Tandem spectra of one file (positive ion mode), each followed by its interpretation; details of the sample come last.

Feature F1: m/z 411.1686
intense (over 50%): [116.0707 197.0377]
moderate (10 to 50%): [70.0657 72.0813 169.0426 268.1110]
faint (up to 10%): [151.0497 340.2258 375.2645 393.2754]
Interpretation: By mass alone: 151.0497 C7H7N2O2+, 116.0707 C5H10NO2+. Formula candidates: C18H27N4O5S+ 0.17. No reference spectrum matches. Retention time: 490 s.

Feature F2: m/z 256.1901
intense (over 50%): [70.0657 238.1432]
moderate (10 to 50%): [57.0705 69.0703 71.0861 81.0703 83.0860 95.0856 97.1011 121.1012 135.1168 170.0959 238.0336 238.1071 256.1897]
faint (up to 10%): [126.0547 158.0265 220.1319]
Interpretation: Tentative composition C14H26NO3+. Retention time: 490 s.
Peak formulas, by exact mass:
  57.0705: C4H9+
  69.0703: C5H9+
  70.0657: C4H8N+
  71.0861: C5H11+
  81.0703: C6H9+
  83.0860: C6H11+
  95.0856: C7H11+
  97.1011: C7H13+
  121.1012: C9H13+
  126.0547: C6H8NO2+
  135.1168: C10H15+
  256.1897: precursor

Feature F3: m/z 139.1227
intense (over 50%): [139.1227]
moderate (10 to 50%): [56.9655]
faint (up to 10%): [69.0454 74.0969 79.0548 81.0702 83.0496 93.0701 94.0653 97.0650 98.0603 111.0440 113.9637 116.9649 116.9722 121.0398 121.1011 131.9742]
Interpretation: Tentative composition C8H15N2+. Retention time: 491 s.

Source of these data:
Organism or sample type: Mus musculus
Treatment: high-fat diet
Title: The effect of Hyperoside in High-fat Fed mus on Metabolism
